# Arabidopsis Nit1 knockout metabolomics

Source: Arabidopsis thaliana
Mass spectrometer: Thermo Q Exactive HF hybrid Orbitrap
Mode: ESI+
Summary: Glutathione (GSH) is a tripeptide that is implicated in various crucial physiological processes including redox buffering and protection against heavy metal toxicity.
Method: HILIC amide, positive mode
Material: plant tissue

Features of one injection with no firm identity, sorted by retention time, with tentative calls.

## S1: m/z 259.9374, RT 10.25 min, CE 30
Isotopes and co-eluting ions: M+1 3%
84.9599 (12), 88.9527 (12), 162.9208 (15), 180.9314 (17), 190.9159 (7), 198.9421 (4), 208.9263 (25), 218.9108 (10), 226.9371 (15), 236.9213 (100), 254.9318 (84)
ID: Reads as inorganic or metal-containing ion. Confidence 0.80.

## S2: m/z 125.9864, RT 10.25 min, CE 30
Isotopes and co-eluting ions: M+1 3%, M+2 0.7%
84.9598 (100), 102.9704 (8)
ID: Probably not a sample metabolite as such: calcium adduct ion, CaC3H4NO2+. Confidence 0.65.

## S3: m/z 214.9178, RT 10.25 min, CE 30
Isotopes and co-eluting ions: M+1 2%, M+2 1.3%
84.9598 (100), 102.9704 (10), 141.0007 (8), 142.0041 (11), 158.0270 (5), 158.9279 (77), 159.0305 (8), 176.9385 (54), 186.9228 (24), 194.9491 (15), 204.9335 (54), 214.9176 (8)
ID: Reads as inorganic or metal-containing ion. Confidence 0.80.

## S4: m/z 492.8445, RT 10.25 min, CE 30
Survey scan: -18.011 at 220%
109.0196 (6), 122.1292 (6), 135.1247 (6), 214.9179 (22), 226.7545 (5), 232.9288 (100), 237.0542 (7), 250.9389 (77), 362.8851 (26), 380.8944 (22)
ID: Reads as inorganic or metal-containing ion. Confidence 0.80.

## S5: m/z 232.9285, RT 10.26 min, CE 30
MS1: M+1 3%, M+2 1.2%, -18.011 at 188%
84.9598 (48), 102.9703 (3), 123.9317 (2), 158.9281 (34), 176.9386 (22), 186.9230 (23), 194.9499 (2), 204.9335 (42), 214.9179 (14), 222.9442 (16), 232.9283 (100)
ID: Reads as inorganic or metal-containing ion. Confidence 0.80.

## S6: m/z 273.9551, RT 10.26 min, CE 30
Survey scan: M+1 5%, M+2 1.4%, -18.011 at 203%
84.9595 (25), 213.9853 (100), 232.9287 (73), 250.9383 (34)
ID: Reads as inorganic or metal-containing ion. Confidence 0.80.

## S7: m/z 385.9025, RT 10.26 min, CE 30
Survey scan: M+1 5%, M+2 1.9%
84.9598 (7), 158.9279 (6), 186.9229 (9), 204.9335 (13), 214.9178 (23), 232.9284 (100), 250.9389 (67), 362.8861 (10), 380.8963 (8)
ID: Reads as inorganic or metal-containing ion. Confidence 0.80.

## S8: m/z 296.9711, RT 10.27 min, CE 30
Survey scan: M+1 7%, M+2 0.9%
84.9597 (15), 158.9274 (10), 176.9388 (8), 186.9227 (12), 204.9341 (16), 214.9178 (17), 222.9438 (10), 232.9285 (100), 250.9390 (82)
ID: Reads as inorganic or metal-containing ion. Confidence 0.80.

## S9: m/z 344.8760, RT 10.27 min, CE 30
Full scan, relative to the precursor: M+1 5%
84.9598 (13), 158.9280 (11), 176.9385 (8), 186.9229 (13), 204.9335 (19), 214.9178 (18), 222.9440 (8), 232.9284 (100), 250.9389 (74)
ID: Reads as inorganic or metal-containing ion. Confidence 0.80.

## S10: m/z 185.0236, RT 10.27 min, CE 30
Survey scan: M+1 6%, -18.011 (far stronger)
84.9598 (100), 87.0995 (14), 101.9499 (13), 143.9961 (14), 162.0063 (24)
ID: Reads as inorganic or metal-containing ion. Confidence 0.80.

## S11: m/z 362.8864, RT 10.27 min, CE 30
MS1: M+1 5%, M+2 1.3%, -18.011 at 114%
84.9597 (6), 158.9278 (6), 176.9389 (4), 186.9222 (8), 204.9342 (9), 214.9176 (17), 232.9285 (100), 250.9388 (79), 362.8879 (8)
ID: Reads as inorganic or metal-containing ion. Confidence 0.80.

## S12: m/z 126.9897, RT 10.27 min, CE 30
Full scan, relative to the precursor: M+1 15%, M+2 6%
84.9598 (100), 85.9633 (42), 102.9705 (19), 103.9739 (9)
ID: Reads as inorganic or metal-containing ion. Confidence 0.80.

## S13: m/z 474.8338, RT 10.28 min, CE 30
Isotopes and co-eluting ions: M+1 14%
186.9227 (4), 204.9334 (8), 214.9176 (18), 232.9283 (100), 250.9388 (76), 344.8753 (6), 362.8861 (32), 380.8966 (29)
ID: Reads as inorganic or metal-containing ion. Confidence 0.80.

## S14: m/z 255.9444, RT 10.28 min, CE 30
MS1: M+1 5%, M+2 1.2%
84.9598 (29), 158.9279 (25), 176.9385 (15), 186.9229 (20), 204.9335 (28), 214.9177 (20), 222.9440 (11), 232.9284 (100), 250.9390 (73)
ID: Reads as inorganic or metal-containing ion. Confidence 0.80.

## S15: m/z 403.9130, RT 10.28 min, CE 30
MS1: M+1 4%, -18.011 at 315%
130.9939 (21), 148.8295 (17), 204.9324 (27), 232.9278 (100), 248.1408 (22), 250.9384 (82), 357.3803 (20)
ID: Reads as inorganic or metal-containing ion. A better scan would help confirm this. Confidence 0.78.

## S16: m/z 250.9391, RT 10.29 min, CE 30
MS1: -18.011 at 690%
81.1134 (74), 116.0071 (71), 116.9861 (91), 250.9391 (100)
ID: Reads as inorganic or metal-containing ion. A better scan would help confirm this. Confidence 0.78.

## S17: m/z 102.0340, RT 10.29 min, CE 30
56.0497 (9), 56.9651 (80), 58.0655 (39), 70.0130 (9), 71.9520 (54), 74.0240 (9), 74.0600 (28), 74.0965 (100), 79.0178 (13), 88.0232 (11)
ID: Formula: undetermined. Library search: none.

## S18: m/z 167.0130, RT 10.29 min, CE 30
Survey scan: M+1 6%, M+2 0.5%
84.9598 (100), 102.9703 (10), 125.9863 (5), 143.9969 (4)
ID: Reads as inorganic or metal-containing ion. Confidence 0.80.

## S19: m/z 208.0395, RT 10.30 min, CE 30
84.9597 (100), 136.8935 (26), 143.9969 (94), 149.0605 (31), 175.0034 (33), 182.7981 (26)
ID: Reads as inorganic or metal-containing ion. A better scan would help confirm this. Confidence 0.78.

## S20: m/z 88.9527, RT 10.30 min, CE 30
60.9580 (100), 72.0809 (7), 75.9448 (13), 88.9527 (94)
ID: Reads as inorganic or metal-containing ion. Confidence 0.80.

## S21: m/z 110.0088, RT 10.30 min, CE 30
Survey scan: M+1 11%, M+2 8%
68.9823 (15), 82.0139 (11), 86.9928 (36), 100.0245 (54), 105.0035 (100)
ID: Probably not a sample metabolite as such: magnesium adduct ion, MgC3H4NO2+. Confidence 0.96.

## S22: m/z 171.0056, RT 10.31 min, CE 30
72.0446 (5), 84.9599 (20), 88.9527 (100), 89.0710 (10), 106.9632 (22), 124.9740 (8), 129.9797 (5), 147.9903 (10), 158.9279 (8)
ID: Reads as inorganic or metal-containing ion. A better scan would help confirm this. Confidence 0.78.

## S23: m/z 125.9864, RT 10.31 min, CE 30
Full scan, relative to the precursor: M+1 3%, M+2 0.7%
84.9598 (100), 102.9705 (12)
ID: Probably not a sample metabolite as such: calcium adduct ion, CaC3H4NO2+. Confidence 0.65.

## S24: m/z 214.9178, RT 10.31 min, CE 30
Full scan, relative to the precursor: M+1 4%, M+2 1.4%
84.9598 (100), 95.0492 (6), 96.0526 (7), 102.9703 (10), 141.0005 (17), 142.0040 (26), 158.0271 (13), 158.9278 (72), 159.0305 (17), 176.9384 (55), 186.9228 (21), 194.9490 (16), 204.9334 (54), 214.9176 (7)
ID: Reads as inorganic or metal-containing ion. Confidence 0.80.

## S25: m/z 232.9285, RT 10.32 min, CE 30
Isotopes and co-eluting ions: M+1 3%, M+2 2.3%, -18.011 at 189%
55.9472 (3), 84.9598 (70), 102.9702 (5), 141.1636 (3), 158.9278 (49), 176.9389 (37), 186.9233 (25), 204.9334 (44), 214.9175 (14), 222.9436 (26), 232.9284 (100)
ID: Reads as inorganic or metal-containing ion. Confidence 0.80.
